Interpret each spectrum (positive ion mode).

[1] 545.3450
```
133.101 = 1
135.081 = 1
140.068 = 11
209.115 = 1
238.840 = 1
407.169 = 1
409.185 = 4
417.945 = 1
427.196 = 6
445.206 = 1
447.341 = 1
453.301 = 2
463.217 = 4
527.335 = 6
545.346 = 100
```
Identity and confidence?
Best ion formula, uncertain: C30H50NaO7+. Retention time: 4.5 min.

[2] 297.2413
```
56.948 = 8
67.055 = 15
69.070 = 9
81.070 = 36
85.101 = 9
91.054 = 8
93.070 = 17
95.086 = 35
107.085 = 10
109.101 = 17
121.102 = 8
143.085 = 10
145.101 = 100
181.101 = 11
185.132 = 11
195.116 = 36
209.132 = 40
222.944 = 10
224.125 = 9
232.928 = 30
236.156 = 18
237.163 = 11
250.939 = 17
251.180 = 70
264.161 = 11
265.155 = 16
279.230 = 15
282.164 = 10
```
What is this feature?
Composition C18H33O3+; not identified further. A better scan would help confirm this. Retention time: 4.5 min.

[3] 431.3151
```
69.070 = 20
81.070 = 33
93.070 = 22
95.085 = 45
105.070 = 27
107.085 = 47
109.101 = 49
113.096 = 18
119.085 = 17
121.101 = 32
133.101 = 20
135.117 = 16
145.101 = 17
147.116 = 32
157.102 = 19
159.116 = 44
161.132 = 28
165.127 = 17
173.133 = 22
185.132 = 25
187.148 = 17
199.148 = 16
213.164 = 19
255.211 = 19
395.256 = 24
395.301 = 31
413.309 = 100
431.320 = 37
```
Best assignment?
Composition C27H43O4+; not identified further. Likely class: Steroids and steroid derivatives. May be an in-source fragment. Retention time: 4.5 min.
Annotated peaks: 431.320 = C27H43O4+ precursor; 255.211 = C19H27+; 213.164 = C16H21+; 199.148 = C15H19+; 187.148 = C14H19+; 185.132 = C14H17+; 173.133 = C13H17+; 165.127 = C11H17O+; 161.132 = C12H17+; 159.116 = C12H15+; 157.102 = C12H13+; 147.116 = C11H15+; 145.101 = C11H13+; 135.117 = C10H15+; 133.101 = C10H13+; 121.101 = C9H13+; 119.085 = C9H11+; 113.096 = C7H13O+; 109.101 = C8H13+; 107.085 = C8H11+; 105.070 = C8H9+; 95.085 = C7H11+; 93.070 = C7H9+; 81.070 = C6H9+; 69.070 = C5H9+

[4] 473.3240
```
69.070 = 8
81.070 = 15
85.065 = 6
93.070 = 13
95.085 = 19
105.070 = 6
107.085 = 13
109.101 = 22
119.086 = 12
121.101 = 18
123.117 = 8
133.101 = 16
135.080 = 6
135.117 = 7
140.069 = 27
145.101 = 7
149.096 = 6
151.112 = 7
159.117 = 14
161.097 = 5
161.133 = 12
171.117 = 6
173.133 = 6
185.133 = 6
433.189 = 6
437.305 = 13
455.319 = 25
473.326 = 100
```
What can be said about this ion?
Composition C27H46NaO5+; not identified further. Another ion of the same compound would help confirm this. Retention time: 4.5 min.
Annotated peaks: 473.326 = C27H46NaO5+ precursor; 185.133 = C14H17+; 173.133 = C13H17+; 171.117 = C13H15+; 161.133 = C12H17+; 161.097 = C11H13O+; 159.117 = C12H15+; 151.112 = C10H15O+; 149.096 = C10H13O+; 145.101 = C11H13+; 135.117 = C10H15+; 135.080 = C9H11O+; 133.101 = C10H13+; 123.117 = C9H15+; 121.101 = C9H13+; 119.086 = C9H11+; 109.101 = C8H13+; 107.085 = C8H11+; 105.070 = C8H9+; 95.085 = C7H11+; 93.070 = C7H9+; 85.065 = C5H9O+; 81.070 = C6H9+; 69.070 = C5H9+

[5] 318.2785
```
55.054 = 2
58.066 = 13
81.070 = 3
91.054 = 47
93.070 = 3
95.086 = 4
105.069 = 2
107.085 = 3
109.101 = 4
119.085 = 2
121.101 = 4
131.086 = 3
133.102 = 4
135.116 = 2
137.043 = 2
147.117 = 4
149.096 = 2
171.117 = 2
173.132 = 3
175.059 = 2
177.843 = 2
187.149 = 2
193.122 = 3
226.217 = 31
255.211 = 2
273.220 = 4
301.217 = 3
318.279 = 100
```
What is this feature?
Ion C21H36NO+, likely [M]+ of C21H36NO; structure open. Retention time: 4.5 min.
Possible structures for C21H36NO [M]+ (probability): CC(=O)CCCCCCCCCC[N+](C)(C)Cc1ccccc1 (in silico), p=23%; none of these, p=77%
Annotated peaks: 318.279 = C21H36NO+ precursor; 273.220 = C19H29O+ loss of C2H7N; 255.211 = C19H27+ loss of C2H9NO; 226.217 = C14H28NO+ loss of C7H8; 173.132 = C13H17+; 171.117 = C13H15+; 149.096 = C10H13O+; 147.117 = C11H15+; 135.116 = C10H15+; 133.102 = C10H13+; 131.086 = C10H11+; 121.101 = C9H13+; 109.101 = C8H13+; 107.085 = C8H11+; 105.069 = C8H9+; 95.086 = C7H11+; 93.070 = C7H9+; 91.054 = C7H7+; 81.070 = C6H9+; 58.066 = C3H8N+; 55.054 = C4H7+

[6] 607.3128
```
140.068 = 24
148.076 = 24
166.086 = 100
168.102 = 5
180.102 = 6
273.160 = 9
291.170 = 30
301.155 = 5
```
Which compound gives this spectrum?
Best ion formula, uncertain: C33H43N4O7+. A better scan would help confirm this. Retention time: 4.5 min.
Annotated peaks: 301.155 = C17H21N2O3+; 291.170 = C16H23N2O3+; 273.160 = C16H21N2O2+; 180.102 = C10H14NO2+; 168.102 = C9H14NO2+; 166.086 = C9H12NO2+; 148.076 = C9H10NO+

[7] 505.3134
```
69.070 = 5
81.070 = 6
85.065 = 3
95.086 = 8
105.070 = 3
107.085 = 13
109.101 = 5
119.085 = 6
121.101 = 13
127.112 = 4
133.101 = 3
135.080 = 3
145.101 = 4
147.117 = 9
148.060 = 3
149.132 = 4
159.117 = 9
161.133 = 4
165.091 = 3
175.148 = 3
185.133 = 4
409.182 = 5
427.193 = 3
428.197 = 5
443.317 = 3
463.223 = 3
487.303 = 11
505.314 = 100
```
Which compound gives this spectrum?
Best ion formula, uncertain: C27H46NaO7+. Another ion of the same compound would help confirm this. Retention time: 4.5 min.
Annotated peaks: 505.314 = C27H46NaO7+ precursor; 487.303 = C27H44NaO6+ loss of H2O; 185.133 = C14H17+; 175.148 = C13H19+; 165.091 = C10H13O2+; 161.133 = C12H17+; 159.117 = C12H15+; 149.132 = C11H17+; 147.117 = C11H15+; 145.101 = C11H13+; 135.080 = C9H11O+; 133.101 = C10H13+; 127.112 = C8H15O+; 121.101 = C9H13+; 119.085 = C9H11+; 109.101 = C8H13+; 107.085 = C8H11+; 105.070 = C8H9+; 95.086 = C7H11+; 85.065 = C5H9O+; 81.070 = C6H9+; 69.070 = C5H9+

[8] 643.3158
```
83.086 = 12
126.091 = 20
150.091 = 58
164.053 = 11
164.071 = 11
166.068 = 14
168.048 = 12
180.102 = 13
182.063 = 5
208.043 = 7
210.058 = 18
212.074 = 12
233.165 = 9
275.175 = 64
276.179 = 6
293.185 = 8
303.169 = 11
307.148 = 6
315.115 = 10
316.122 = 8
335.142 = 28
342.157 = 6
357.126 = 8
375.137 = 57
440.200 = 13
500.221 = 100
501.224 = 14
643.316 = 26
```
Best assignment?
Ion C33H47N4O7S+, likely [M+H]+ of C33H46N4O7S; structure open. Retention time: 4.5 min.
Annotated peaks: 643.316 = C33H47N4O7S+ precursor; 500.221 = C26H34N3O5S+; 440.200 = C24H30N3O3S+; 375.137 = C19H23N2O4S+; 357.126 = C19H21N2O3S+; 342.157 = C13H28NO7S+; 316.122 = C14H22NO5S+; 303.169 = C17H23N2O3+; 293.185 = C16H25N2O3+; 275.175 = C16H23N2O2+; 233.165 = C14H21N2O+; 212.074 = C10H14NO2S+; 210.058 = C10H12NO2S+; 208.043 = C10H10NO2S+; 182.063 = C9H12NOS+; 180.102 = C10H14NO2+; 168.048 = C8H10NOS+; 166.068 = C9H12NS+; 164.071 = C9H10NO2+; 164.053 = C9H10NS+; 150.091 = C9H12NO+; 126.091 = C7H12NO+; 83.086 = C6H11+

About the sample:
Organism or sample type: Rattus norvegicus
MS platform: maXis
Method: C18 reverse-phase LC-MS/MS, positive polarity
Material: feces
Title: MJ2.1 Metaboloties - C18-LC-MS/MS - Positive polarity
Tags: MJ2.1 metabolites
